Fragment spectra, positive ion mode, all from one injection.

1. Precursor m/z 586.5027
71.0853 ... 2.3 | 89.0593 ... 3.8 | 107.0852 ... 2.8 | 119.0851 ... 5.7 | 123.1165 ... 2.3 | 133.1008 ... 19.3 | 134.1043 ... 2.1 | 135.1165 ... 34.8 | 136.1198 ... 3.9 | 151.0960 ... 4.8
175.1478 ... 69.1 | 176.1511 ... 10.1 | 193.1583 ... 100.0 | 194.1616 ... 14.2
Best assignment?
Ion formula probably C34H68NO6+. It comes off at 22.1 min.
Peak assignments: 119.0851 C9H11+; 133.1008 C10H13+; 135.1165 C10H15+; 151.0960 C6H15O4+; 175.1478 C13H19+; 193.1583 C13H21O+

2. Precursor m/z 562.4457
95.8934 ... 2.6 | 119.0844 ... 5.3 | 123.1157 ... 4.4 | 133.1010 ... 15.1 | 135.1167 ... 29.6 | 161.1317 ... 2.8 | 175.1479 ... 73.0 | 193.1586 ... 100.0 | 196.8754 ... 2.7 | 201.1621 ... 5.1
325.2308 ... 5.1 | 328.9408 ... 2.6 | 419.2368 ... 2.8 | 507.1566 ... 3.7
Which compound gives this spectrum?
Ion formula probably C34H60NO5+. It comes off at 21.9 min.
Peak assignments: 119.0844 C9H11+; 123.1157 C9H15+; 133.1010 C10H13+; 135.1167 C10H15+; 175.1479 C13H19+; 193.1586 C13H21O+

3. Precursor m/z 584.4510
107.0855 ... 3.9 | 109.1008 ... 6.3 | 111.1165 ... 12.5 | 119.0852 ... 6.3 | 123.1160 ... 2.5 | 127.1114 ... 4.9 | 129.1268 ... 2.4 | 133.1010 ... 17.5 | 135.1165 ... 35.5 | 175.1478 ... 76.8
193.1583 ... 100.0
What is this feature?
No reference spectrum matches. Ranked ion formulas (unconfirmed): C33H62NO7+, score 0.85. If C33H62NO7+: fragments: 193.1583 C13H21O+, 175.1478 C13H19+, 135.1165 C10H15+, 133.1010 C10H13+, 127.1114 C8H15O+, 119.0852 C9H11+, 111.1165 C8H15+, 109.1008 C8H13+. It comes off at 21.1 min.

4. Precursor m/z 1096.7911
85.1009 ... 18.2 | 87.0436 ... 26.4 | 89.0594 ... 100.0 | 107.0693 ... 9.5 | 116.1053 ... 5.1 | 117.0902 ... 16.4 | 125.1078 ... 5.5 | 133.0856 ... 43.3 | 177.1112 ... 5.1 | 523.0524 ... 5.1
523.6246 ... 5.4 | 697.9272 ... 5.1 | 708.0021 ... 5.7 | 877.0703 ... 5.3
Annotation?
[M+NH4]+ of C54H110O20; a weak lead is CCCCCCCCCCCCCCCCOCCOCCOCCOCCOCCOCCOCCOCCOCCOCCOCCOCCOCCOCCOCCOCCOCCOCCOCCO or something close to it. It comes off at 21.3 min.
Chance of each structure for C54H110O20 [M+NH4]+: CCCCCCCCCCCCCCCCOCCOCCOCCOCCOCCOCCOCCOCCOCCOCCOCCOCCOCCOCCOCCOCCOCCOCCOCCO (0.36); other (0.64)
Peak assignments: 85.1009 C6H13+; 87.0436 C4H7O2+; 89.0594 C4H9O2+; 107.0693 C4H11O3+; 117.0902 C6H13O2+; 133.0856 C6H13O3+; 177.1112 C8H17O4+

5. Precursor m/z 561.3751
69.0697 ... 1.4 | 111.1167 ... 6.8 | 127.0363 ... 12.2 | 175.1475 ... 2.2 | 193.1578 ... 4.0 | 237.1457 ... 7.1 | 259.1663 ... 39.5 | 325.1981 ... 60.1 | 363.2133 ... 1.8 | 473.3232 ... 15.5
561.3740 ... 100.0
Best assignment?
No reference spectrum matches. Ranked ion formulas (unconfirmed): C31H54NaO7+, score 0.33. Small ions: 111.1167 C8H15+. It comes off at 21.1 min.

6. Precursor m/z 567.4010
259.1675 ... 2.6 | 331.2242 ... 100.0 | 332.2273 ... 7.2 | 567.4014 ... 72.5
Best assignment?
Ion formula probably C34H56NaO5+. This ion alone may not settle the call. It comes off at 21.8 min.
Peak assignments: 331.2242 C19H32NaO3+; 567.4014 precursor

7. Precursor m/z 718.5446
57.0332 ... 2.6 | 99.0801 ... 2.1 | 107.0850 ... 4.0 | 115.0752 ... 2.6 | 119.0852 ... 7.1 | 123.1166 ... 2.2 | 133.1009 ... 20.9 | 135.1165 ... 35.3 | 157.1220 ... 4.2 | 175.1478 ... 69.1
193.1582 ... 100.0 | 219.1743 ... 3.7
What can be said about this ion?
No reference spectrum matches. Ranked ion formulas (unconfirmed): C39H76NO10+, score 0.81. If C39H76NO10+: fragments: 193.1582 C13H21O+, 175.1478 C13H19+, 157.1220 C9H17O2+, 135.1165 C10H15+, 133.1009 C10H13+, 119.0852 C9H11+. It comes off at 20.9 min.

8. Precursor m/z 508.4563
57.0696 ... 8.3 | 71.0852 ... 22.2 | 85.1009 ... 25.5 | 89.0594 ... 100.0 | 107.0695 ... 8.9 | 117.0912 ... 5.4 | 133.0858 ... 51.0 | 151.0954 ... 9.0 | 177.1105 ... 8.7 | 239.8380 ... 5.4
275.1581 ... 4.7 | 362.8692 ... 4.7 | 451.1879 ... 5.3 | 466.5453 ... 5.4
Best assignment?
Ion C28H62NO6+, likely [M+NH4]+ of C28H58O6; structure open. Class: Organooxygen compounds. It comes off at 22.5 min.
Chance of each structure for C28H58O6 [M+NH4]+: 2-[2-[2-[2-(2-octadecoxyethoxy)ethoxy]ethoxy]ethoxy]ethanol, CCCCCCCCCCCCCCCCCCOCCOCCOCCOCCOCCO (0.49); other (0.51)
Peak assignments: 57.0696 C4H9+; 71.0852 C5H11+; 85.1009 C6H13+; 107.0695 C4H11O3+; 117.0912 C6H13O2+; 151.0954 C6H15O4+

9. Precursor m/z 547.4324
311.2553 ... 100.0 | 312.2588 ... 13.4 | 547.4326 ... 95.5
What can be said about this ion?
Ion formula probably C32H60NaO5+. It comes off at 22.2 min.
Peak assignments: 311.2553 C17H36NaO3+; 547.4326 precursor

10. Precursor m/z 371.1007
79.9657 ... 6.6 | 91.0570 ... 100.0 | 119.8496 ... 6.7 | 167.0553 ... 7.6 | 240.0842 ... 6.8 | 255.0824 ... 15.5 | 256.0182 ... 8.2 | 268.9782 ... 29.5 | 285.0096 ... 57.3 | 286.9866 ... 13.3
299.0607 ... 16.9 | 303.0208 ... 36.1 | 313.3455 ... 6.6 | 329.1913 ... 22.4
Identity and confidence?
Reads as siloxane background ion. It comes off at 21.8 min.

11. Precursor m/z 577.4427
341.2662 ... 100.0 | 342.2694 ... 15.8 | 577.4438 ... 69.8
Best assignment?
Ion formula probably C33H62NaO6+. It comes off at 21.8 min.
Peak assignments: 341.2662 C18H38NaO4+; 577.4438 precursor

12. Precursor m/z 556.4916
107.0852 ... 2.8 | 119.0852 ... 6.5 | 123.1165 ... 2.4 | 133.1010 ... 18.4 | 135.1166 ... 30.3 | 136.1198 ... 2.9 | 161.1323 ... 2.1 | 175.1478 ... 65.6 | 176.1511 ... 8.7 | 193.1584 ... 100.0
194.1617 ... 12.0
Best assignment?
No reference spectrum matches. Ranked ion formulas (unconfirmed): C33H66NO5+, score 0.51. Top candidate: [M+NH4]+ of C33H62O5. If C33H66NO5+: main product ions: 193.1584 C13H21O+, 175.1478 C13H19+, 135.1166 C10H15+, 133.1010 C10H13+, 119.0852 C9H11+. It comes off at 21.9 min.

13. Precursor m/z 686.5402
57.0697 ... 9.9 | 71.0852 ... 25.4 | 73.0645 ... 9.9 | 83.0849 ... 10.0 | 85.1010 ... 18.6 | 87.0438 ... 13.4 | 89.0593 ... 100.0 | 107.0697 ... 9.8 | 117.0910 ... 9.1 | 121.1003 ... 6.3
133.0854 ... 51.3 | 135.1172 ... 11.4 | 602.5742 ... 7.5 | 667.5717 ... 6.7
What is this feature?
[M+NH4]+ of C35H72O11; a weak lead is CCCCCCCCCCCCCCCOCCOCCOCCOCCOCCOCCOCCOCCOCCOCCO or something close to it. Class: Organooxygen compounds. It comes off at 21.2 min.
Chance of each structure for C35H72O11 [M+NH4]+: CCCCCCCCCCCCCCCOCCOCCOCCOCCOCCOCCOCCOCCOCCOCCO (0.40); other (0.60)
Peak assignments: 57.0697 C4H9+; 71.0852 C5H11+; 73.0645 C4H9O+; 83.0849 C6H11+; 85.1010 C6H13+; 87.0438 C4H7O2+; 89.0593 C4H9O2+; 107.0697 C4H11O3+; 117.0910 C6H13O2+; 121.1003 C9H13+; 133.0854 C6H13O3+; 135.1172 C10H15+

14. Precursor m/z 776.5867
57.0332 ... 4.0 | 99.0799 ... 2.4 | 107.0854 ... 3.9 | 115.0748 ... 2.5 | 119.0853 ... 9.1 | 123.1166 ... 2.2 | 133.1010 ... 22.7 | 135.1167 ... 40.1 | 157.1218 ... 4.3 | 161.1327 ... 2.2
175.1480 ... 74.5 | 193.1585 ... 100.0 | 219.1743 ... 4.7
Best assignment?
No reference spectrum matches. No formula scored well. Small ions: 135.1167 C10H15+, 133.1010 C10H13+, 119.0853 C9H11+. It comes off at 21.2 min.

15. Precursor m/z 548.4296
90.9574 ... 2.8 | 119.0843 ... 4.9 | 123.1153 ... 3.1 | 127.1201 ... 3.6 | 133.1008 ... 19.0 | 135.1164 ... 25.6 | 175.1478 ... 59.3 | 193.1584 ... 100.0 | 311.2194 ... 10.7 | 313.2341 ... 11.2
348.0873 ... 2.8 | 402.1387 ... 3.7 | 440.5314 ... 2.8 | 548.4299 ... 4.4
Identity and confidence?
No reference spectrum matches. Ranked ion formulas (unconfirmed): C33H58NO5+, score 0.58. If C33H58NO5+: assigned ions: 193.1584 C13H21O+, 175.1478 C13H19+, 135.1164 C10H15+, 133.1008 C10H13+. It comes off at 21.5 min.

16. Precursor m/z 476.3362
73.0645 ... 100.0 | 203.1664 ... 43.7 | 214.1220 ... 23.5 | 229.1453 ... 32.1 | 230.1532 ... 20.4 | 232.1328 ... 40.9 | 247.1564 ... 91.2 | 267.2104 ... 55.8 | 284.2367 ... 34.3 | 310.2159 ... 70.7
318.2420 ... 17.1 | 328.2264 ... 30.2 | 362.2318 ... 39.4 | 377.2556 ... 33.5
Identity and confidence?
Ion formula probably C28H46NO5+. It comes off at 21.9 min.
Peak assignments: 73.0645 C4H9O+; 203.1664 C14H21N+•; 214.1220 C14H16NO+; 229.1453 C15H19NO+•; 230.1532 C15H20NO+; 232.1328 C14H18NO2+; 247.1564 C15H21NO2+•; 267.2104 C20H27+; 284.2367 C20H30N+; 318.2420 C20H32NO2+; 328.2264 C21H30NO2+; 362.2318 C21H32NO4+; 377.2556 C22H35NO4+•

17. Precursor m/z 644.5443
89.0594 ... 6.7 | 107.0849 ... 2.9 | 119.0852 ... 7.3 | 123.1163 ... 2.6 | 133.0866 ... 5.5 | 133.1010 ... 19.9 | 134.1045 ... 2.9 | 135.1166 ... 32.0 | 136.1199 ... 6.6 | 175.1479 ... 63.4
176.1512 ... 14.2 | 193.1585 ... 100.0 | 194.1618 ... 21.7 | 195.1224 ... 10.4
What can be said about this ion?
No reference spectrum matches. Ranked ion formulas (unconfirmed): C37H74NO7+, score 0.57. If C37H74NO7+: fragment formulas: 195.1224 C8H19O5+, 193.1585 C13H21O+, 175.1479 C13H19+, 135.1166 C10H15+, 133.1010 C10H13+, 119.0852 C9H11+. It comes off at 21.7 min.

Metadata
Source given for the study: environmental samples
Acquired on: Q Exactive
Preparation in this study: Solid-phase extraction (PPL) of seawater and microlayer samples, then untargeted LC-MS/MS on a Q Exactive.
Setting: seaspray mesocosm
Material: filter
Extract: solid-phase extraction (PPL)
Data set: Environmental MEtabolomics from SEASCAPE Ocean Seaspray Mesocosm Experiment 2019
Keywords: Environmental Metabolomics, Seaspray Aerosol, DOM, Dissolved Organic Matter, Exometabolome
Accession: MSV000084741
